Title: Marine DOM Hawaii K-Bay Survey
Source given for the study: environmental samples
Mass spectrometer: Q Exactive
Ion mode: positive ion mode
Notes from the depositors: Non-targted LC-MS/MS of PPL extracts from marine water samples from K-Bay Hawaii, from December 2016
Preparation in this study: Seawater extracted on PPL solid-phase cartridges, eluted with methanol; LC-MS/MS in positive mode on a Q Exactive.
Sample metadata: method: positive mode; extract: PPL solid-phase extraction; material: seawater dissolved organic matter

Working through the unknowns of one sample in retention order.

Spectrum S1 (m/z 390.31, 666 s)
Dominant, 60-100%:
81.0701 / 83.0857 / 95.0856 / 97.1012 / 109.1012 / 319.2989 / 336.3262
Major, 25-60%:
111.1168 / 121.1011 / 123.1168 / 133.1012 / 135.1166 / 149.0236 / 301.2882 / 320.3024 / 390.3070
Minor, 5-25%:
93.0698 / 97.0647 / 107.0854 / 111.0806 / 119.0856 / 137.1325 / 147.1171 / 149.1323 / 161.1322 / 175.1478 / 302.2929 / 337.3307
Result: Small ions: 161.1322 C12H17+, 149.1323 C11H17+, 147.1171 C11H15+, 137.1325 C10H17+, 135.1166 C10H15+, 133.1012 C10H13+, 123.1168 C9H15+, 121.1011 C9H13+, 119.0856 C9H11+, 111.1168 C8H15+, 111.0806 C7H11O+, 109.1012 C8H13+, 107.0854 C8H11+, 97.1012 C7H13+, 97.0647 C6H9O+, 95.0856 C7H11+, 93.0698 C7H9+, 83.0857 C6H11+, 81.0701 C6H9+. No confident formula. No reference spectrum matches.

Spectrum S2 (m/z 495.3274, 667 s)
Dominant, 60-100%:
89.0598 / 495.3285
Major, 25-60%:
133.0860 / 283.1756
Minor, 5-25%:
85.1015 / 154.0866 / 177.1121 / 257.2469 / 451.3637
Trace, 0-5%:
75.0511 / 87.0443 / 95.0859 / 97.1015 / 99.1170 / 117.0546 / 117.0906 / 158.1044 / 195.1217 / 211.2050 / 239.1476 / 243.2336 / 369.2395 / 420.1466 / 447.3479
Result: Small ions: 154.0866 C8H12NO2+, 133.0860 C6H13O3+, 89.0598 C4H9O2+, 85.1015 C6H13+. Often a marker: 133.0860 (polyethylene glycol unit), 89.0598 (polyethylene glycol unit); isomers are possible. No confident formula. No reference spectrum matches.

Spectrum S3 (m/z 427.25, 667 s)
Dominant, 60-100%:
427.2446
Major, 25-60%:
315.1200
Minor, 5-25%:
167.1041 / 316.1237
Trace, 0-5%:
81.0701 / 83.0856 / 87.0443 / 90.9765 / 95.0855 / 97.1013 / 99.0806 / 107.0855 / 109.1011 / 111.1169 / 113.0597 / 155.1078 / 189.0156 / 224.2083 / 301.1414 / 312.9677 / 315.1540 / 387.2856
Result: Small ions: 109.1011 C8H13+, 83.0856 C6H11+. No confident formula. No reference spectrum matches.

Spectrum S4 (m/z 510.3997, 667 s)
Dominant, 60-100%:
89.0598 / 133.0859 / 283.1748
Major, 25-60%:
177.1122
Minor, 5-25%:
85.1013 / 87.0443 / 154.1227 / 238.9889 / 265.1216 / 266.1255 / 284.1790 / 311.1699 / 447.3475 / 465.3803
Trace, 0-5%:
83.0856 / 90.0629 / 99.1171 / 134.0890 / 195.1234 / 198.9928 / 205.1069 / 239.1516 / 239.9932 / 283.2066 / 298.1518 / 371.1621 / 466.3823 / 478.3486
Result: Small ions: 154.1227 C9H16NO+, 133.0859 C6H13O3+, 89.0598 C4H9O2+, 87.0443 C4H7O2+, 85.1013 C6H13+. Often a marker: 133.0859 (polyethylene glycol unit), 89.0598 (polyethylene glycol unit); isomers are possible. No confident formula. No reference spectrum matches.

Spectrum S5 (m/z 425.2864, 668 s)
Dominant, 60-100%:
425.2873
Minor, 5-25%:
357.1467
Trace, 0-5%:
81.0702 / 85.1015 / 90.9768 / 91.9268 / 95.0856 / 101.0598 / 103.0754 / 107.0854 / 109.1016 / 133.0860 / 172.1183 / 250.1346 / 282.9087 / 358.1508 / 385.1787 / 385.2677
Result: Small ions: 133.0860 C6H13O3+, 109.1016 C8H13+, 107.0854 C8H11+, 103.0754 C5H11O2+, 101.0598 C5H9O2+, 95.0856 C7H11+, 85.1015 C6H13+, 81.0702 C6H9+. No confident formula. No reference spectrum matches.

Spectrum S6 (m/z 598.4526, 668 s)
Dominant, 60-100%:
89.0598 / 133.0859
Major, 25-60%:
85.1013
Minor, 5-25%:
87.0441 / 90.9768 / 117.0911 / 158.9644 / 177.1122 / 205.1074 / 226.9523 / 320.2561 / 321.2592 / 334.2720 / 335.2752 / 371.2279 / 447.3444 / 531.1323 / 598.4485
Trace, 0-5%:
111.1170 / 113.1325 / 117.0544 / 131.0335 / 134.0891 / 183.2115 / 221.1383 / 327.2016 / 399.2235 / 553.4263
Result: Small ions: 133.0859 C6H13O3+, 117.0911 C6H13O2+, 89.0598 C4H9O2+, 87.0441 C4H7O2+, 85.1013 C6H13+. Often a marker: 133.0859 (polyethylene glycol unit), 89.0598 (polyethylene glycol unit); isomers are possible. No confident formula. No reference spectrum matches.

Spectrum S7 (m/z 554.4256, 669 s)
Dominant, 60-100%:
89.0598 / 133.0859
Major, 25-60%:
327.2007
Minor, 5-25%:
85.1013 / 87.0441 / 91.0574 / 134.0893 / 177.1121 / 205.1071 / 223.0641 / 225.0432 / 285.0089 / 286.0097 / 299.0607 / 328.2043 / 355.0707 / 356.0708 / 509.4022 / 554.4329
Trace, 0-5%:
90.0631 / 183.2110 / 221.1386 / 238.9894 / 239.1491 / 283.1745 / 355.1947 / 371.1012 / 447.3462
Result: Small ions: 133.0859 C6H13O3+, 89.0598 C4H9O2+, 87.0441 C4H7O2+, 85.1013 C6H13+. Often a marker: 133.0859 (polyethylene glycol unit), 89.0598 (polyethylene glycol unit); isomers are possible. No confident formula. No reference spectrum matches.

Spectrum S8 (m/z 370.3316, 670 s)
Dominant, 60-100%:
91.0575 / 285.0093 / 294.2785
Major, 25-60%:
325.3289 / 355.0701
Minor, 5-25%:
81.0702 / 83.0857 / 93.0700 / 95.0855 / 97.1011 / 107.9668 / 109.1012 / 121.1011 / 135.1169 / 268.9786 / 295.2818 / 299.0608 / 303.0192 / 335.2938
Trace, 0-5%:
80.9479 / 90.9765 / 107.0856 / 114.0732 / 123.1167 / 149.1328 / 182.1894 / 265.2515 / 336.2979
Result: Small ions: 135.1169 C10H15+, 121.1011 C9H13+, 109.1012 C8H13+, 97.1011 C7H13+, 95.0855 C7H11+, 93.0700 C7H9+, 83.0857 C6H11+, 81.0702 C6H9+. No confident formula. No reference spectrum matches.

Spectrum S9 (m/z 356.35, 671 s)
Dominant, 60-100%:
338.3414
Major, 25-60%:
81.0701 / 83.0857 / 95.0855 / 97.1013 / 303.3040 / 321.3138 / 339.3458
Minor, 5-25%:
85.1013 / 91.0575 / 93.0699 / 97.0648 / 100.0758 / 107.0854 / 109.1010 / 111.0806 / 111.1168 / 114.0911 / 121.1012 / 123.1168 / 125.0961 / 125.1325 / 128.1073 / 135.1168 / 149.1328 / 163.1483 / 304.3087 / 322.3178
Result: Small ions: 149.1328 C11H17+, 135.1168 C10H15+, 128.1073 C7H14NO+, 125.1325 C9H17+, 125.0961 C8H13O+, 123.1168 C9H15+, 121.1012 C9H13+, 114.0911 C6H12NO+, 111.1168 C8H15+, 111.0806 C7H11O+, 109.1010 C8H13+, 107.0854 C8H11+, 100.0758 C5H10NO+, 97.1013 C7H13+, 97.0648 C6H9O+, 95.0855 C7H11+, 93.0699 C7H9+, 85.1013 C6H13+, 83.0857 C6H11+, 81.0701 C6H9+. No confident formula. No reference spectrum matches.

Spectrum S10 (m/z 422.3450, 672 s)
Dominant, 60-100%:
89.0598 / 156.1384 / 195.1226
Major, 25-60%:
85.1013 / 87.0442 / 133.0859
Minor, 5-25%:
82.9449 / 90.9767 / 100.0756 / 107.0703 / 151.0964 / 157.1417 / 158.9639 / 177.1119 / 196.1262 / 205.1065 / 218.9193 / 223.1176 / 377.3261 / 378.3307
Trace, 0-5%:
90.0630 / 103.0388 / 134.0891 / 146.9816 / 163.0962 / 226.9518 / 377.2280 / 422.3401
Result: Small ions: 156.1384 C9H18NO+, 133.0859 C6H13O3+, 107.0703 C4H11O3+, 100.0756 C5H10NO+, 89.0598 C4H9O2+, 87.0442 C4H7O2+, 85.1013 C6H13+. Often a marker: 133.0859 (polyethylene glycol unit), 89.0598 (polyethylene glycol unit); isomers are possible. No confident formula. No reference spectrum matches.

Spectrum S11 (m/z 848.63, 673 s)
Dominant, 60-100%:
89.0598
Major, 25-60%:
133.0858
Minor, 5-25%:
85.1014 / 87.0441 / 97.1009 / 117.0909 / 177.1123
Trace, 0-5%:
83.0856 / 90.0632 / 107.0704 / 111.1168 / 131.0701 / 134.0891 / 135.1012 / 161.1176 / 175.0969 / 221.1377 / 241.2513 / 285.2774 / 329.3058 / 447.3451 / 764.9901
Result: Small ions: 133.0858 C6H13O3+, 117.0909 C6H13O2+, 97.1009 C7H13+, 89.0598 C4H9O2+, 87.0441 C4H7O2+, 85.1014 C6H13+. Often a marker: 133.0858 (polyethylene glycol unit), 89.0598 (polyethylene glycol unit); isomers are possible. No confident formula. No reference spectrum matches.

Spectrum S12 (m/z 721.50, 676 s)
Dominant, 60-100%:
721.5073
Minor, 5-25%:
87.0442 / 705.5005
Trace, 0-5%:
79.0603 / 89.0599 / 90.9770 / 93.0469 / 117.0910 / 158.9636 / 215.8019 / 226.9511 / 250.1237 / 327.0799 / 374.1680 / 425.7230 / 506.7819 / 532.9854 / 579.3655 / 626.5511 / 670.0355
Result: Small ions: 117.0910 C6H13O2+, 89.0599 C4H9O2+, 87.0442 C4H7O2+. No confident formula. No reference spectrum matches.

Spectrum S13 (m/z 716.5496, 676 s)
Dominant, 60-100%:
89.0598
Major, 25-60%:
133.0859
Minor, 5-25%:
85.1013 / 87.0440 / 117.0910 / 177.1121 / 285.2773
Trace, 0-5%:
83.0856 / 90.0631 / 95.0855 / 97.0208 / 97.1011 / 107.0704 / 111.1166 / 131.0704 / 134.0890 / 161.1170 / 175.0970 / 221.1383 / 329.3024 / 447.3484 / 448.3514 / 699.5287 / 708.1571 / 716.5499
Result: Small ions: 133.0859 C6H13O3+, 117.0910 C6H13O2+, 89.0598 C4H9O2+, 87.0440 C4H7O2+, 85.1013 C6H13+. Often a marker: 133.0859 (polyethylene glycol unit), 89.0598 (polyethylene glycol unit); isomers are possible. No confident formula. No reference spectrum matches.

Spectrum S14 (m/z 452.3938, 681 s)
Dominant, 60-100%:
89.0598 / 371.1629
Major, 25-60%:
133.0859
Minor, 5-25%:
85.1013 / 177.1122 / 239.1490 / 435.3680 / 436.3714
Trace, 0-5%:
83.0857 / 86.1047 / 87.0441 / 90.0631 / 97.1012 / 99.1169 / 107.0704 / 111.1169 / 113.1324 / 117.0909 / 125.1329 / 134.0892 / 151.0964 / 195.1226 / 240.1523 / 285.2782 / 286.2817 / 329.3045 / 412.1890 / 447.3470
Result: Small ions: 133.0859 C6H13O3+, 89.0598 C4H9O2+, 85.1013 C6H13+. Often a marker: 133.0859 (polyethylene glycol unit), 89.0598 (polyethylene glycol unit); isomers are possible. No confident formula. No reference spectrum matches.

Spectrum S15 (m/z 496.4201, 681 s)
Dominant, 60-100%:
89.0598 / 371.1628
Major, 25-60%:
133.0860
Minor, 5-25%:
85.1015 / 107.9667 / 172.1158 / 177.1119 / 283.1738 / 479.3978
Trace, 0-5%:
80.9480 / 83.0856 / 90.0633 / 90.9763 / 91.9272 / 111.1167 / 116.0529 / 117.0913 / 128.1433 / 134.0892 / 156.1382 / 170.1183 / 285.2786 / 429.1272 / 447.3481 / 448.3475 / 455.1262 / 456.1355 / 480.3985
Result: Small ions: 133.0860 C6H13O3+, 89.0598 C4H9O2+, 85.1015 C6H13+. Often a marker: 133.0860 (polyethylene glycol unit), 89.0598 (polyethylene glycol unit); isomers are possible. No confident formula. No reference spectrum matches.

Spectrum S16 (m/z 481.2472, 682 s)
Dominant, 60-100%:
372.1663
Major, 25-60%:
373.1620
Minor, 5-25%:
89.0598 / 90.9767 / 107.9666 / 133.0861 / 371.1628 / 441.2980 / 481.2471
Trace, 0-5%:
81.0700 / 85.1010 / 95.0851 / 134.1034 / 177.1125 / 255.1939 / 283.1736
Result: Small ions: 133.0861 C6H13O3+, 89.0598 C4H9O2+. Often a marker: 89.0598 (polyethylene glycol unit); isomers are possible. No confident formula. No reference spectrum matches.

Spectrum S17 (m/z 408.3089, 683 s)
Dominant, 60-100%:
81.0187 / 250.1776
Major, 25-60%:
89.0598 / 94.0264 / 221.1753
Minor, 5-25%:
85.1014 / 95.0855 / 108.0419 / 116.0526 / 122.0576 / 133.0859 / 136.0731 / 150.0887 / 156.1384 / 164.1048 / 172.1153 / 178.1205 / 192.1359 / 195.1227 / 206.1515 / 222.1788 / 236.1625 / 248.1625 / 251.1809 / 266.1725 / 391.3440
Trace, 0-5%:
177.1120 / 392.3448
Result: Small ions: 156.1384 C9H18NO+, 133.0859 C6H13O3+, 95.0855 C7H11+, 89.0598 C4H9O2+, 85.1014 C6H13+. Often a marker: 133.0859 (polyethylene glycol unit), 89.0598 (polyethylene glycol unit); isomers are possible. No confident formula. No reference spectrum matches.

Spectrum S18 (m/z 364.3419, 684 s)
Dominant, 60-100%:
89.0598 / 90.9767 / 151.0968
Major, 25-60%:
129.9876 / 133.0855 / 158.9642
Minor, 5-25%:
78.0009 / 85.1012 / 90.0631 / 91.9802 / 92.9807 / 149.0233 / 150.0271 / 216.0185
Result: Small ions: 89.0598 C4H9O2+, 85.1012 C6H13+. Often a marker: 89.0598 (polyethylene glycol unit); isomers are possible. No confident formula. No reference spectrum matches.

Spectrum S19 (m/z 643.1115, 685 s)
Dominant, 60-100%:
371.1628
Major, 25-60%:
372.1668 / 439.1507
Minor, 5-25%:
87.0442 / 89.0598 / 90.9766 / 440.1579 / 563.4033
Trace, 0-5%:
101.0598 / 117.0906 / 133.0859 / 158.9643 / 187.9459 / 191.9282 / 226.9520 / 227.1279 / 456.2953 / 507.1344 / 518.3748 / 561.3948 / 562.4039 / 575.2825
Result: Small ions: 89.0598 C4H9O2+, 87.0442 C4H7O2+. No confident formula. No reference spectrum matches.
